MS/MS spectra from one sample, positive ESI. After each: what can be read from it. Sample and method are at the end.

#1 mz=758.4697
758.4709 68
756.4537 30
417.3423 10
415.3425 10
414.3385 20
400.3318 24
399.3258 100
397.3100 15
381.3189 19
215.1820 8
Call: C39H68NO13+; most likely C39H64O13 as [M+NH4]+. No structure assigned. (p = 0.88). Retention 4.2 min.
Ranked candidates for C39H64O13 [M+NH4]+: CC1=C(CCC(C)COC2OC(CO)C(O)C(O)C2O)OC2CC3C4CCC5CC(OC6OC(CO)C(O)C(O)C6O)CCC5(C)C4CCC3(C)C12 (in silico), p=0.15 | tiqueside, CC1CCC2(OC1)OC1CC3C4CCC5CC(OC6OC(CO)C(OC7OC(CO)C(O)C(O)C7O)C(O)C6O)CCC5(C)C4CCC3(C)C1C2C, p=0.07 | CC1=C(CCC(C)CO)OC2CC3C4CCC5CC(OC6OC(CO)C(O)C(O)C6OC6OC(CO)C(O)C(O)C6O)CCC5(C)C4CCC3(C)C12, p=0.03 | not listed, p=0.75
Peaks: 758.4709 C39H68NO13+ (precursor) | 415.3425 C24H47O5+ | 414.3385 C27H44NO2+ | 399.3258 C27H43O2+ | 397.3100 C27H41O2+

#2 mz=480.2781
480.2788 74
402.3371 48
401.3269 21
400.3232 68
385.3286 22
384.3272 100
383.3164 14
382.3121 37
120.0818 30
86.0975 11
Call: Neutral losses: SO3 to 400.3232. Fragments with one fitting formula: 120.0818 C8H10N+, 86.0975 C5H12N+. Possible markers: 120.0818 (phenylalanine immonium). No formula scored well. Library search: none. Retention 4.3 min.

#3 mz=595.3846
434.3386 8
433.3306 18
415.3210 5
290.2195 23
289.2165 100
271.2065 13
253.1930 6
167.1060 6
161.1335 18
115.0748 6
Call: C33H55O9+; most likely C33H54O9 as [M+H]+. No structure assigned. This scan alone may not settle the call. (p = 0.85). Retention 4.3 min.
Peaks: 415.3210 C27H43O3+ | 289.2165 C19H29O2+ | 271.2065 C19H27O+ | 161.1335 C12H17+ | 115.0748 C6H11O2+

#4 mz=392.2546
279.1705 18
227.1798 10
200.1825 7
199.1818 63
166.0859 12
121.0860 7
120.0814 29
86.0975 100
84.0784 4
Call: [M+H]+ of C21H33N3O4; a weak lead is Leu-Ile-Phe, CCC(C)C(NC(=O)C(N)CC(C)C)C(=O)NC(Cc1ccccc1)C(=O)O or something close to it. (p = 0.52). Retention 4.2 min.
Ranked candidates for C21H33N3O4 [M+H]+: Leu-Leu-Phe, CC(C)CC(N)C(=O)NC(CC(C)C)C(=O)NC(Cc1ccccc1)C(=O)O, p=0.14 | Ile-Leu-Phe, CCC(C)C(N)C(=O)NC(CC(C)C)C(=O)NC(Cc1ccccc1)C(=O)O, p=0.05 | Ile-Ile-Phe, CCC(C)C(N)C(=O)NC(C(=O)NC(Cc1ccccc1)C(=O)O)C(C)CC, p=0.04 | Leu-Ile-Phe, CCC(C)C(NC(=O)C(N)CC(C)C)C(=O)NC(Cc1ccccc1)C(=O)O, p=0.03 | not listed, p=0.74
Peaks: 279.1705 C15H23N2O3+ | 227.1798 C17H23+ | 199.1818 C11H23N2O+ | 120.0814 C8H10N+ | 86.0975 C5H12N+

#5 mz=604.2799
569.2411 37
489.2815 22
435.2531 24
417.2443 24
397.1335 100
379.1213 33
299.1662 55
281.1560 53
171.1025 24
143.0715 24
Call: Fragments with one fitting formula: 171.1025 C9H15O3+, 143.0715 C7H11O3+. No formula scored well. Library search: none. Retention 4.2 min.

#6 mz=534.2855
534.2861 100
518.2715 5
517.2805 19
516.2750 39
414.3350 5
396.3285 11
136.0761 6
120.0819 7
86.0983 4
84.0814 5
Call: C27H45NNaO6S+; most likely C27H45NO6S as [M+Na]+. No structure assigned. Another ion of the same compound would help confirm this. (p = 0.88). Retention 4.3 min.
Peaks: 534.2861 C27H45NNaO6S+ (precursor) | 518.2715 C27H43NaO6S+• | 516.2750 C27H43NNaO5S+ | 414.3350 C25H45NNaO2+ | 136.0761 C8H10NO+ | 120.0819 C8H10N+ | 84.0814 C5H10N+

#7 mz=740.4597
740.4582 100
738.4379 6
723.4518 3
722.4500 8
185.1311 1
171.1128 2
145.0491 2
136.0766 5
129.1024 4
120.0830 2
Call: Ion formula probably C35H62N7O10+. This scan alone may not settle the call. (p = 0.51). Retention 4.2 min.
Peaks: 740.4582 C35H62N7O10+ (precursor) | 722.4500 C35H60N7O9+ | 171.1128 C8H15N2O2+ | 136.0766 C8H10NO+ | 129.1024 C6H13N2O+

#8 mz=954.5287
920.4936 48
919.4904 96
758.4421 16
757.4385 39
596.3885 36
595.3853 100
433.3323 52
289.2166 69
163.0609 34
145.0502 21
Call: [M+NH4]+ of C45H76O20; a weak lead is CC(CCC1(O)OC2CC3C4CCC5CC(OC6OC(CO)C(O)C(O)C6OC6OC(CO)C(O)C(O)C6O)CC(O)C5(C)C4CCC3(C)C2C1C)COC1OC(CO)C(O)C(O)C1O or something close to it. (p = 0.52). Retention 4.3 min.
Peaks: 919.4904 C45H75O19+ | 757.4385 C39H65O14+ | 595.3853 C33H55O9+ | 433.3323 C27H45O4+ | 289.2166 C19H29O2+ | 163.0609 C6H11O5+ | 145.0502 C6H9O4+

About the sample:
Source given for the study: food metagenome
Acquired on: maXis
Run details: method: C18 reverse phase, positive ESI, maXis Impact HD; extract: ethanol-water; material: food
Dataset: GFOP - Food - Plate1-26;28
